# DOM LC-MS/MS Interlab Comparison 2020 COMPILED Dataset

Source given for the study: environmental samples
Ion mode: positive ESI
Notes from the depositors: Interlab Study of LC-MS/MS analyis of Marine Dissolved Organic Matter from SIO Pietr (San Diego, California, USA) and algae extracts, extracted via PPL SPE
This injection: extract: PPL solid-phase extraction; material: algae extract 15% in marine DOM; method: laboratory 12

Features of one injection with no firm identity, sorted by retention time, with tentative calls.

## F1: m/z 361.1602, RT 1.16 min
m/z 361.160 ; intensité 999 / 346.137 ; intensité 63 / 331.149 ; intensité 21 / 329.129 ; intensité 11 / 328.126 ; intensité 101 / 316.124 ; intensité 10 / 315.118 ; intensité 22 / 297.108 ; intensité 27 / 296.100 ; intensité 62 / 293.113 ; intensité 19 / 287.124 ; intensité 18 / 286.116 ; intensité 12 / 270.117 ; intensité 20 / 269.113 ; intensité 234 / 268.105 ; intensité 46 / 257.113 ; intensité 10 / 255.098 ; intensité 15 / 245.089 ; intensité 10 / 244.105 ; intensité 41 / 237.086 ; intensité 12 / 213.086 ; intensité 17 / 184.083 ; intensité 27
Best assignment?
C15H25N2O8+; most likely C15H24N2O8 as [M+H]+. No structure assigned.

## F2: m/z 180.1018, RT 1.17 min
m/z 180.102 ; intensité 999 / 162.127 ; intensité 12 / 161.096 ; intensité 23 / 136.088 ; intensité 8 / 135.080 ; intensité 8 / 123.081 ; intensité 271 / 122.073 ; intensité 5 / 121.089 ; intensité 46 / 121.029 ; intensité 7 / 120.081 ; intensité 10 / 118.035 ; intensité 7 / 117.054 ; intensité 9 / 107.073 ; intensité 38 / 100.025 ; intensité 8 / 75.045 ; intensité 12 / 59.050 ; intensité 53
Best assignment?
C10H14NO2+; most likely C10H13NO2 as [M+H]+. No structure assigned.
Assigned peaks: 59.050: C3H7O+; 75.045: C3H7O2+; 107.073: C7H9N+•; 180.102: C10H14NO2+ (precursor)

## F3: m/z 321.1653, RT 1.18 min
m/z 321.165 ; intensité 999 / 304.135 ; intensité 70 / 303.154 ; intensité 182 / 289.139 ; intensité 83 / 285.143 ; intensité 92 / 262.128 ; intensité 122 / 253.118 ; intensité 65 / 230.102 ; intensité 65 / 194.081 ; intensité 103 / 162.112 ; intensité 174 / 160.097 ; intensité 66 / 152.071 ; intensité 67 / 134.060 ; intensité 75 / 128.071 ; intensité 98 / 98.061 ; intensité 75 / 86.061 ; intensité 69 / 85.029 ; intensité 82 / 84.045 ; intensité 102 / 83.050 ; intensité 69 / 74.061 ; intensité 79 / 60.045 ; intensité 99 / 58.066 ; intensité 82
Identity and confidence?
C13H25N2O7+; most likely C13H24N2O7 as [M+H]+. No structure assigned.
Assigned peaks: 58.066: C3H8N+; 60.045: C2H6NO+; 74.061: C3H8NO+; 83.050: C5H7O+; 84.045: C4H6NO+; 85.029: C4H5O2+; 86.061: C4H8NO+; 98.061: C5H8NO+; 128.071: C6H10NO2+; 134.060: C8H8NO+; 152.071: C8H10NO2+; 160.097: C7H14NO3+; 162.112: C7H16NO3+; 230.102: C10H16NO5+ (C3H9NO2 lost); 253.118: C12H17N2O4+ (CH8O3 lost); 262.128: C11H20NO6+ (C2H5NO lost); 289.139: C12H21N2O6+ (CH4O lost); 321.165: C13H25N2O7+ (precursor)

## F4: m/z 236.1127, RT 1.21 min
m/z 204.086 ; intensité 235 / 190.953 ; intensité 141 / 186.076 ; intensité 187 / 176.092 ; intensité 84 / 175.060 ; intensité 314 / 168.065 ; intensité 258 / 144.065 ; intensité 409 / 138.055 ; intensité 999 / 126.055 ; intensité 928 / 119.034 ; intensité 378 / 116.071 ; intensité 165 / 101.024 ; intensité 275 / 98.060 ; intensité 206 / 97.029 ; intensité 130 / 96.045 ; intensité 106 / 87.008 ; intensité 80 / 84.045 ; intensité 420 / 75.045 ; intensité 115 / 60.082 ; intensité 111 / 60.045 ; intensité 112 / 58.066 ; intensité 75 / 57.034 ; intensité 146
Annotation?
Tentatively Methyl 2-acetamido-2-deoxy-glucopyranoside, COC1OC(CO)C(O)C(O)C1NC(C)=O or a related isomer (C9H17NO6, [M+H]+). Likely class: Organooxygen compounds.
Assigned peaks: 57.034: C3H5O+; 58.066: C3H8N+; 60.045: C2H6NO+; 60.082: C3H10N+; 75.045: C3H7O2+; 84.045: C4H6NO+; 87.008: C3H3O3+; 96.045: C5H6NO+; 97.029: C5H5O2+; 98.060: C5H8NO+; 101.024: C4H5O3+; 116.071: C5H10NO2+; 119.034: C4H7O4+; 126.055: C6H8NO2+; 138.055: C7H8NO2+ (C2H10O4 lost); 144.065: C6H10NO3+ (C3H8O3 lost); 168.065: C8H10NO3+ (CH8O3 lost); 175.060: C7H11O5+ (C2H7NO lost); 176.092: C7H14NO4+ (C2H4O2 lost); 186.076: C8H12NO4+ (CH6O2 lost)

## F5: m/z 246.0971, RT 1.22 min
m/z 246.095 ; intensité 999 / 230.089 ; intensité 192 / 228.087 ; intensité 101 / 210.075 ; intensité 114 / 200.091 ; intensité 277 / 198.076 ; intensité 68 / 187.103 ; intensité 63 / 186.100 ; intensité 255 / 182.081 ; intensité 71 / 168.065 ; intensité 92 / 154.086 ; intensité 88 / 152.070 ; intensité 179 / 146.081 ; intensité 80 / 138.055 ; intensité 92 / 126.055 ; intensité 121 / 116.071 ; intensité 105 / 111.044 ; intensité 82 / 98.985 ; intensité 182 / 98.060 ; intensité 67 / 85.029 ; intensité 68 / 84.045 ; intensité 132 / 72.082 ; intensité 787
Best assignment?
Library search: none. No formula scored well. Precursor loses H2O to 228.087, CH2O2 to 200.091, C6H10O5 to 84.045. Fragments with one fitting formula: 146.081 C6H12NO3+, 138.055 C7H8NO2+, 126.055 C6H8NO2+, 116.071 C5H10NO2+, 111.044 C6H7O2+, 98.060 C5H8NO+, 85.029 C4H5O2+, 84.045 C4H6NO+, 72.082 C4H10N+.

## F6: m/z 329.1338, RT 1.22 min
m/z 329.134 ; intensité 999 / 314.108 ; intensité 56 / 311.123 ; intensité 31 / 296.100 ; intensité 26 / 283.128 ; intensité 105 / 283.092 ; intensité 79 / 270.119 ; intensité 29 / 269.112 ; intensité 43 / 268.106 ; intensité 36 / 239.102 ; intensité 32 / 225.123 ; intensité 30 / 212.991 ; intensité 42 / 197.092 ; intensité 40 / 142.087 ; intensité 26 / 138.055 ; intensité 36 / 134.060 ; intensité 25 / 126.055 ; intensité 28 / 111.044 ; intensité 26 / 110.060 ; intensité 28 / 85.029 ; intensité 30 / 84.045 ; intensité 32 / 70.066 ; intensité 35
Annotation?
C14H21N2O7+; most likely C14H20N2O7 as [M+H]+. No structure assigned. This scan alone may not settle the call.
Assigned peaks: 70.066: C4H8N+; 84.045: C4H6NO+; 85.029: C4H5O2+; 110.060: C6H8NO+; 111.044: C6H7O2+; 126.055: C6H8NO2+; 134.060: C8H8NO+; 138.055: C7H8NO2+; 142.087: C7H12NO2+; 197.092: C9H13N2O3+; 268.106: C12H16N2O5+•; 329.134: C14H21N2O7+ (precursor)
Ranked candidates for C14H20N2O7 [M+H]+: CC=C(NC1=C(OC)C(=NCC(=O)O)CC(O)(CO)C1)C(=O)O 0.41; COC1=C(NCC(=O)O)CC(=CO)C=C1NC(C(=O)O)C(C)O 0.06; other 0.53

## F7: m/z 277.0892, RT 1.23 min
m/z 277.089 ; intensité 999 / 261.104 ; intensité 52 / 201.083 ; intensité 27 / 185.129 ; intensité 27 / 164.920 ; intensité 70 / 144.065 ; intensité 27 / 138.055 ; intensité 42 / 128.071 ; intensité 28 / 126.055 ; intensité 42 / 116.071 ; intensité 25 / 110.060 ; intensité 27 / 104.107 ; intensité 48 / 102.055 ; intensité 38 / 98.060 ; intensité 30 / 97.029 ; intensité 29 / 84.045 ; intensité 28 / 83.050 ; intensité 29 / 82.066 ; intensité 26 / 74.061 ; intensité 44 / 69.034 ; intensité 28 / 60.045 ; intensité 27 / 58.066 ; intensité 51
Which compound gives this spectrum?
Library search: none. No formula scored well. Fragments with one fitting formula: 144.065 C6H10NO3+, 128.071 C6H10NO2+, 116.071 C5H10NO2+, 110.060 C6H8NO+, 102.055 C4H8NO2+, 98.060 C5H8NO+, 97.029 C5H5O2+, 83.050 C5H7O+, 74.061 C3H8NO+, 69.034 C4H5O+, 60.045 C2H6NO+, 58.066 C3H8N+.

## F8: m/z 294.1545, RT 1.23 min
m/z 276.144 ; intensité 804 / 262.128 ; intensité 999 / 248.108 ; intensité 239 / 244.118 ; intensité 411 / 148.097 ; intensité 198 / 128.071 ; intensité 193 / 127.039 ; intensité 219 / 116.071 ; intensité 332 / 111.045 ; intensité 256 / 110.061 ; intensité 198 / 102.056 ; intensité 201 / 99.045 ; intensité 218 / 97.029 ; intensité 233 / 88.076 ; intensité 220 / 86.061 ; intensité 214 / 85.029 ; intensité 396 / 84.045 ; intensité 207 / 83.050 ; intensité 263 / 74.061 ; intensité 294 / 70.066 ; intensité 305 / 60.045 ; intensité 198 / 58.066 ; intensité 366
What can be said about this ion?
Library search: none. No formula scored well. Precursor loses H2O to 276.144, CH4O to 262.128, C6H10O4 to 148.097. Fragments with one fitting formula: 148.097 C6H14NO3+, 128.071 C6H10NO2+, 116.071 C5H10NO2+, 111.045 C6H7O2+, 110.061 C6H8NO+, 102.056 C4H8NO2+, 99.045 C5H7O2+, 97.029 C5H5O2+, 88.076 C4H10NO+, 86.061 C4H8NO+, 85.029 C4H5O2+, 84.045 C4H6NO+, 83.050 C5H7O+, 74.061 C3H8NO+, 70.066 C4H8N+, 58.066 C3H8N+.

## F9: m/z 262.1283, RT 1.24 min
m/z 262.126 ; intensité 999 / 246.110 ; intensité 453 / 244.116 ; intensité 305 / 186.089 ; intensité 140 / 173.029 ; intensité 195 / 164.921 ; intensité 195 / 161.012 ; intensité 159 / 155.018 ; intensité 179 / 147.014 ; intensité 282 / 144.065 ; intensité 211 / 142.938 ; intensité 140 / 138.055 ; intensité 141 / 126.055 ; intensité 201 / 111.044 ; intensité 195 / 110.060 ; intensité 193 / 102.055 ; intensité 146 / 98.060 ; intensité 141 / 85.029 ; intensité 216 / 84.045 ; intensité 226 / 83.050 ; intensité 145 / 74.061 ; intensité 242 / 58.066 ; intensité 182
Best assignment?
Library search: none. No formula scored well. Fragments with one fitting formula: 144.065 C6H10NO3+, 111.044 C6H7O2+, 110.060 C6H8NO+, 102.055 C4H8NO2+, 98.060 C5H8NO+, 85.029 C4H5O2+, 84.045 C4H6NO+, 83.050 C5H7O+, 74.061 C3H8NO+.

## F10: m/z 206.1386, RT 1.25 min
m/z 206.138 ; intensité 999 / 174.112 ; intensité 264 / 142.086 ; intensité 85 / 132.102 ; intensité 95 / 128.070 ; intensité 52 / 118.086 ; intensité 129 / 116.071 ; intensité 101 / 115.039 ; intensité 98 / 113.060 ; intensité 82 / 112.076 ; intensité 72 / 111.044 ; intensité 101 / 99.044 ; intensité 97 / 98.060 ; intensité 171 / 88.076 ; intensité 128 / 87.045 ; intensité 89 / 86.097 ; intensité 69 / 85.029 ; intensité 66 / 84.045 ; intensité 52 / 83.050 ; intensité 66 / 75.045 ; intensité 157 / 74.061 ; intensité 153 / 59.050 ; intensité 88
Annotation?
C9H20NO4+; most likely C9H19NO4 as [M+H]+. No structure assigned.
Assigned peaks: 59.050: C3H7O+; 74.061: C3H8NO+; 75.045: C3H7O2+; 83.050: C5H7O+; 84.045: C4H6NO+; 85.029: C4H5O2+; 86.097: C5H12N+; 87.045: C4H7O2+; 88.076: C4H10NO+; 98.060: C5H8NO+; 99.044: C5H7O2+; 111.044: C6H7O2+ (C3H13NO2 lost); 112.076: C6H10NO+ (C3H10O3 lost); 113.060: C6H9O2+ (C3H11NO2 lost); 116.071: C5H10NO2+ (C4H10O2 lost); 118.086: C5H12NO2+ (C4H8O2 lost); 128.070: C6H10NO2+ (C3H10O2 lost); 132.102: C6H14NO2+ (C3H6O2 lost); 142.086: C7H12NO2+ (C2H8O2 lost); 174.112: C8H16NO3+ (CH4O lost); 206.138: C9H20NO4+ (precursor)

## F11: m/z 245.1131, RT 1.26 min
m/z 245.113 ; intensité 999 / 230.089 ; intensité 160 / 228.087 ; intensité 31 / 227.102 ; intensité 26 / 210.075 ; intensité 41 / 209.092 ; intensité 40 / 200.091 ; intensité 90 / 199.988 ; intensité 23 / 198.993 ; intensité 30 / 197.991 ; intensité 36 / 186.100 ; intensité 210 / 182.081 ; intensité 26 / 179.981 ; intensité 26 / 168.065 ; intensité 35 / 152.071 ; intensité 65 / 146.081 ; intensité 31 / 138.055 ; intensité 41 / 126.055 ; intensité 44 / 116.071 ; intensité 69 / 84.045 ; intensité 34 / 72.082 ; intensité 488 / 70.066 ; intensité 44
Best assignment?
C10H17N2O5+; most likely C10H16N2O5 as [M+H]+. No structure assigned.
Assigned peaks: 70.066: C4H8N+; 72.082: C4H10N+; 84.045: C4H6NO+; 116.071: C5H10NO2+; 126.055: C6H8NO2+; 138.055: C7H8NO2+; 146.081: C6H12NO3+ (C4H5NO2 lost); 152.071: C8H10NO2+ (C2H7NO3 lost); 168.065: C8H10NO3+ (C2H7NO2 lost); 228.087: C10H14NO5+ (NH3 lost); 245.113: C10H17N2O5+ (precursor)
Ranked candidates for C10H16N2O5 [M+H]+: Palythine, COC1=C(N)CC(O)(CO)CC1=NCC(=O)O 0.27; other 0.73

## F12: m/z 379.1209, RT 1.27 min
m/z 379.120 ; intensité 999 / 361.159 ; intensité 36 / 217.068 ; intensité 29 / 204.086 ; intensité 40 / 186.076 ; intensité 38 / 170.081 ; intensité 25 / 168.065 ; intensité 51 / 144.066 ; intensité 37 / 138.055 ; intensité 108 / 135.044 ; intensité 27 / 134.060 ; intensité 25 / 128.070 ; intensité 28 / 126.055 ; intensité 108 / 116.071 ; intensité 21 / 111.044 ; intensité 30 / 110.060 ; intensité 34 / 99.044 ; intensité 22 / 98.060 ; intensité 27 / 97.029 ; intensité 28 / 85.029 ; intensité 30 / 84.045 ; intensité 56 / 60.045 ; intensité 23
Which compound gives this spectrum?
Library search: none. No formula scored well. Precursor loses C6H10O5 to 217.068. Fragments with one fitting formula: 144.066 C6H10NO3+, 126.055 C6H8NO2+, 116.071 C5H10NO2+, 111.044 C6H7O2+, 110.060 C6H8NO+, 99.044 C5H7O2+, 98.060 C5H8NO+, 97.029 C5H5O2+, 85.029 C4H5O2+, 84.045 C4H6NO+, 60.045 C2H6NO+.

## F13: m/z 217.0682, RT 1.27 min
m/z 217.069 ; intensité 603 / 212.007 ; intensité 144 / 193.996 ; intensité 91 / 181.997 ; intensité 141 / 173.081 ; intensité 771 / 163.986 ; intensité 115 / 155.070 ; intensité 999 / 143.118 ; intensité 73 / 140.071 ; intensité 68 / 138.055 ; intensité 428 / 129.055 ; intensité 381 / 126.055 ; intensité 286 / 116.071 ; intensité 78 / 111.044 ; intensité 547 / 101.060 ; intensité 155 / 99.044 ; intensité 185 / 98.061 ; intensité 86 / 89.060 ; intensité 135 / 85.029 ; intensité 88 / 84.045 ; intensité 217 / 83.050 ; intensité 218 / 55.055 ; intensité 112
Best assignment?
Ion formula probably C7H14NaO6+. The call may need more than this one scan.

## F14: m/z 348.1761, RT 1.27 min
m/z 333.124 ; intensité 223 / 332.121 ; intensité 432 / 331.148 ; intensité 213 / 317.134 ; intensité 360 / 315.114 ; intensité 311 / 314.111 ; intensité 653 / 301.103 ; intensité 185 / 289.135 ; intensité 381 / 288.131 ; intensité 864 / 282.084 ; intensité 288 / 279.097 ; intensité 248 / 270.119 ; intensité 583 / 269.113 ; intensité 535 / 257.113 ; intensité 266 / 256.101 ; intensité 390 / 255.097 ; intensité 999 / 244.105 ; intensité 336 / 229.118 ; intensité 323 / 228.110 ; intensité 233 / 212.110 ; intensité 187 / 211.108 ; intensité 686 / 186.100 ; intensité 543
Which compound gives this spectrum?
C14H26N3O7+; most likely C14H22N2O7 as [M+NH4]+. No structure assigned.

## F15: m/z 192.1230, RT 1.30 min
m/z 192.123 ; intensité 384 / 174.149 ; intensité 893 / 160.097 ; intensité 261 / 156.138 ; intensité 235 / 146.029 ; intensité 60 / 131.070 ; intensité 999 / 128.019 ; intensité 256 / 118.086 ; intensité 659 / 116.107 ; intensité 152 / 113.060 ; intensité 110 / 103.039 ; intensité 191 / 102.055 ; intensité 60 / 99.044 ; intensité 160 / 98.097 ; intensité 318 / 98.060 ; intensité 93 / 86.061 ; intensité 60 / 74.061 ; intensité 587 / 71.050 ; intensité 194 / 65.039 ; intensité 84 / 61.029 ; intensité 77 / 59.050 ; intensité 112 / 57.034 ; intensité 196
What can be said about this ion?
C8H18NO4+; most likely C8H17NO4 as [M+H]+. No structure assigned.
Assigned peaks: 57.034: C3H5O+; 59.050: C3H7O+; 61.029: C2H5O2+; 65.039: C5H5+; 71.050: C4H7O+; 74.061: C3H8NO+; 86.061: C4H8NO+; 98.060: C5H8NO+ (C3H10O3 lost); 98.097: C6H12N+ (C2H6O4 lost); 99.044: C5H7O2+ (C3H11NO2 lost); 102.055: C4H8NO2+ (C4H10O2 lost); 103.039: C4H7O3+ (C4H11NO lost); 113.060: C6H9O2+ (C2H9NO2 lost); 116.107: C6H14NO+ (C2H4O3 lost); 118.086: C5H12NO2+ (C3H6O2 lost); 131.070: C6H11O3+ (C2H7NO lost); 160.097: C7H14NO3+ (CH4O lost); 192.123: C8H18NO4+ (precursor)

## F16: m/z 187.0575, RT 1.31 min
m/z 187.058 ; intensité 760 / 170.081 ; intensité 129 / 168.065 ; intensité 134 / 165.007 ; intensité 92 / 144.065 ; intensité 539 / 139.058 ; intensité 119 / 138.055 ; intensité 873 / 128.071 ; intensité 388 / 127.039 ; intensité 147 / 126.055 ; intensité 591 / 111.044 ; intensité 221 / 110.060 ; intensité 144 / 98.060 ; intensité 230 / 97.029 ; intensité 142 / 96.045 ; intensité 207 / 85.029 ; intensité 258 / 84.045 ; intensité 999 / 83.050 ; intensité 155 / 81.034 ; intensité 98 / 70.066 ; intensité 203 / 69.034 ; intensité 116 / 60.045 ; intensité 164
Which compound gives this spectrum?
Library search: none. No formula scored well. Fragments with one fitting formula: 110.060 C6H8NO+, 96.045 C5H6NO+.

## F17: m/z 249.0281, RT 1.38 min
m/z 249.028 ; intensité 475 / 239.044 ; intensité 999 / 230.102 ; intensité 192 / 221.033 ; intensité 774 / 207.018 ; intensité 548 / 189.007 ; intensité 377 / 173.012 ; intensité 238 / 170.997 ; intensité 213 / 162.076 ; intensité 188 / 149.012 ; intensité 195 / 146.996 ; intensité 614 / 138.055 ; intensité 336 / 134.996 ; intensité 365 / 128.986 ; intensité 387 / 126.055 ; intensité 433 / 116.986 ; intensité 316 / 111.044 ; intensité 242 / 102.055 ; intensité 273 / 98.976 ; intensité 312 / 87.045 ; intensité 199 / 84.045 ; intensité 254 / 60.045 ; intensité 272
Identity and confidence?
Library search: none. No formula scored well. Precursor loses CO to 221.033, C2H2O to 207.018, C2H4O2 to 189.007, C5H8O4 to 116.986. Fragments with one fitting formula: 138.055 C7H8NO2+, 111.044 C6H7O2+, 102.055 C4H8NO2+, 87.045 C4H7O2+, 84.045 C4H6NO+, 60.045 C2H6NO+.

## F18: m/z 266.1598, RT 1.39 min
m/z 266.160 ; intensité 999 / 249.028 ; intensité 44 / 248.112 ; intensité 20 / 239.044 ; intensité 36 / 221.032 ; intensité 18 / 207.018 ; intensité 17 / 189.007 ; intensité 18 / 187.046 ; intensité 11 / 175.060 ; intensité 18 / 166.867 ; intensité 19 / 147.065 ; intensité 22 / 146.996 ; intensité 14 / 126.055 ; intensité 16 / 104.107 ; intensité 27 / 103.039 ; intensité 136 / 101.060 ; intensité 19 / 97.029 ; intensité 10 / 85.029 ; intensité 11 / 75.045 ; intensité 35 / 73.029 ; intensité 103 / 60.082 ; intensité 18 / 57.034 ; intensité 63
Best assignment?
Ion formula probably C11H24NO6+.
Assigned peaks: 57.034: C3H5O+; 60.082: C3H10N+; 73.029: C3H5O2+; 75.045: C3H7O2+; 85.029: C4H5O2+; 97.029: C5H5O2+; 101.060: C5H9O2+; 103.039: C4H7O3+; 104.107: C5H14NO+; 126.055: C6H8NO2+; 147.065: C6H11O4+; 266.160: C11H24NO6+ (precursor)
Ranked candidates for C11H24NO6 [M]+: C[N+](C)(C)CCOC1OC(CO)C(O)C(O)C1O 0.27; C[N+](C)(C)CCOCC1OC(O)C(O)C(O)C1O 0.04; other 0.69

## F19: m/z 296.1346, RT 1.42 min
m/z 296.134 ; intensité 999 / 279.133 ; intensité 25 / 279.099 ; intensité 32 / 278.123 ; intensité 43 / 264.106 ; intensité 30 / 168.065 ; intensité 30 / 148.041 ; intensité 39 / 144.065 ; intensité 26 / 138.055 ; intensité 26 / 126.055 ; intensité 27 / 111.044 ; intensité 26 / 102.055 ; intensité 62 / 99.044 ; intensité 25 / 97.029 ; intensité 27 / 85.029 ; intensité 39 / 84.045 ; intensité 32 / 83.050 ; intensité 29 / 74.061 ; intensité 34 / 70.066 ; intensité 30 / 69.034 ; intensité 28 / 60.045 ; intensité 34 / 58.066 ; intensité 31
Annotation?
C11H22NO8+; most likely C11H21NO8 as [M+H]+. No structure assigned. This scan alone may not settle the call.
Assigned peaks: 58.066: C3H8N+; 60.045: C2H6NO+; 69.034: C4H5O+; 70.066: C4H8N+; 74.061: C3H8NO+; 83.050: C5H7O+; 84.045: C4H6NO+; 85.029: C4H5O2+; 97.029: C5H5O2+; 99.044: C5H7O2+; 102.055: C4H8NO2+; 111.044: C6H7O2+; 126.055: C6H8NO2+; 138.055: C7H8NO2+; 144.065: C6H10NO3+; 278.123: C11H20NO7+ (H2O lost); 296.134: C11H22NO8+ (precursor)

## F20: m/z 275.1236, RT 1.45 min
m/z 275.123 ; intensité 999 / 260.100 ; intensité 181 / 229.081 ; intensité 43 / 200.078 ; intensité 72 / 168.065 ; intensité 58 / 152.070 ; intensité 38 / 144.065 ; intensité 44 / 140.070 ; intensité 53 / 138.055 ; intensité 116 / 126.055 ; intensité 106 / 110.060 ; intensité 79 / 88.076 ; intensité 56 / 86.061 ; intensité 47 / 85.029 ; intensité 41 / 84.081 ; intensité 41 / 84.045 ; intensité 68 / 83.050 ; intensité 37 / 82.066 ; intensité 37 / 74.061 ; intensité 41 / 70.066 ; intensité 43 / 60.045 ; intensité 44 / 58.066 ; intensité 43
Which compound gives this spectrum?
Ion formula probably C11H19N2O6+.
Assigned peaks: 58.066: C3H8N+; 60.045: C2H6NO+; 70.066: C4H8N+; 74.061: C3H8NO+; 82.066: C5H8N+; 83.050: C5H7O+; 84.045: C4H6NO+; 84.081: C5H10N+; 85.029: C4H5O2+; 86.061: C4H8NO+; 88.076: C4H10NO+; 110.060: C6H8NO+; 126.055: C6H8NO2+; 138.055: C7H8NO2+; 140.070: C7H10NO2+; 144.065: C6H10NO3+; 152.070: C8H10NO2+; 168.065: C8H10NO3+; 275.123: C11H19N2O6+ (precursor)

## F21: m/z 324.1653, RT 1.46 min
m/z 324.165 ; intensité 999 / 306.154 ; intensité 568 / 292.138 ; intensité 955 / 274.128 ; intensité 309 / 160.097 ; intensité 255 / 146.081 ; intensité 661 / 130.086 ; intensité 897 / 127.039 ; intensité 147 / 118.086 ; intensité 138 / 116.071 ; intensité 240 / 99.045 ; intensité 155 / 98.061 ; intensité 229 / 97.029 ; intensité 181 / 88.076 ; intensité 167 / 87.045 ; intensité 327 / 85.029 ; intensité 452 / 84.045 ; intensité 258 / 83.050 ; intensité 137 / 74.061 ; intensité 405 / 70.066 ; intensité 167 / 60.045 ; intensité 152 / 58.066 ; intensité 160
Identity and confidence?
C13H26NO8+; most likely C13H25NO8 as [M+H]+. No structure assigned. Likely class: Organooxygen compounds.
Assigned peaks: 58.066: C3H8N+; 60.045: C2H6NO+; 70.066: C4H8N+; 74.061: C3H8NO+; 83.050: C5H7O+; 84.045: C4H6NO+; 85.029: C4H5O2+; 87.045: C4H7O2+; 88.076: C4H10NO+; 97.029: C5H5O2+; 98.061: C5H8NO+; 99.045: C5H7O2+; 116.071: C5H10NO2+; 118.086: C5H12NO2+; 127.039: C6H7O3+; 130.086: C6H12NO2+; 146.081: C6H12NO3+; 160.097: C7H14NO3+; 324.165: C13H26NO8+ (precursor)

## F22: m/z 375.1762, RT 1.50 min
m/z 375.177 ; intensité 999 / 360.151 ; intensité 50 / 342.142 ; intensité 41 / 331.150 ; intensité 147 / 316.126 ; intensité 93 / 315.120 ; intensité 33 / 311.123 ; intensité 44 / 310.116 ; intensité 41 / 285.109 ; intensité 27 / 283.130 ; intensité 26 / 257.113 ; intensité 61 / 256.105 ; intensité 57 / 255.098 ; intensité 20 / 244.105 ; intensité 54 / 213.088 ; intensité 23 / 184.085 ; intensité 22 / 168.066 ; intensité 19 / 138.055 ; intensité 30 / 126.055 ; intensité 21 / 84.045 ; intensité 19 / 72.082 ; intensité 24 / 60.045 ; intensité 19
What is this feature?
C16H27N2O8+; most likely C16H26N2O8 as [M+H]+. No structure assigned.
Assigned peaks: 60.045: C2H6NO+; 72.082: C4H10N+; 84.045: C4H6NO+; 126.055: C6H8NO2+; 138.055: C7H8NO2+; 168.066: C8H10NO3+; 184.085: C8H12N2O3+•; 213.088: C9H13N2O4+; 255.098: C11H15N2O5+; 257.113: C11H17N2O5+; 283.130: C13H19N2O5+ (C3H8O3 lost); 285.109: C12H17N2O6+ (C4H10O2 lost); 310.116: C14H18N2O6+•; 315.120: C13H19N2O7+ (C3H8O lost); 316.126: C13H20N2O7+•; 342.142: C15H22N2O7+•; 375.177: C16H27N2O8+ (precursor)
